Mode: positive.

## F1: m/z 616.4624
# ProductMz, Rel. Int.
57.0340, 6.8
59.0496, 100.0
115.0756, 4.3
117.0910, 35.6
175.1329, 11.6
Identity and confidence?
Likely PPG (10), CC(O)COC(C)COC(C)COC(C)COC(C)COC(C)COC(C)COC(C)COC(C)COC(C)CO (C30H62O11, [M+NH4]+). Likely class: Organooxygen compounds. Confidence 0.81. tR 5.2 min.
Possible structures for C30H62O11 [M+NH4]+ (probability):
0.81 PPG (10), CC(O)COC(C)COC(C)COC(C)COC(C)COC(C)COC(C)COC(C)COC(C)COC(C)CO
0.06 CC(O)COC(C)COC(C)COC(C)COC(C)COCC(C)OCC(C)OCC(C)OCC(C)OCC(C)O
0.13 not listed

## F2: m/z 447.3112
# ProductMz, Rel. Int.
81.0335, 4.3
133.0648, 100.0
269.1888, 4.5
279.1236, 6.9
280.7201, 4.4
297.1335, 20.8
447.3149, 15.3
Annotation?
Ion C27H43O5+, likely [M+H]+ of C27H42O5; structure open. Confidence 0.78. tR 5.2 min.
Possible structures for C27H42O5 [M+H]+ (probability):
0.15 O=C(O)CCCCCCCCCCCCCCCCC(=O)OCC=Cc1ccc(O)cc1 (in silico)
0.85 not listed

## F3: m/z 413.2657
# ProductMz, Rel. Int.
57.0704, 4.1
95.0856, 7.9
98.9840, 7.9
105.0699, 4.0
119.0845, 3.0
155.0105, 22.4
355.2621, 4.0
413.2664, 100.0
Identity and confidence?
Ion C19H42O7P+, likely [M+H]+ of C19H41O7P; structure open. Confidence 0.71. tR 5.3 min.
Possible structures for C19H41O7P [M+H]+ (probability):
0.17 CCCCCCCCCCCCCCCC(O)OCC(O)COP(=O)(O)O
0.12 (3-hexadecylperoxy-2-hydroxypropyl) dihydrogen phosphate, CCCCCCCCCCCCCCCCOOCC(O)COP(=O)(O)O
0.04 CCCCCCCCCCCCCCC(O)COCC(O)COP(=O)(O)O (in silico)
0.67 not listed

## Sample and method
Sample origin: Mus musculus
MS platform: Q Exactive
Preparation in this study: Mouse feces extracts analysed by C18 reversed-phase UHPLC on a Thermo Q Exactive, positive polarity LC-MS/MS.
Sample: genotype: wild type; medium: normal chow diet; material: feces
Study: SEED - Fpr1
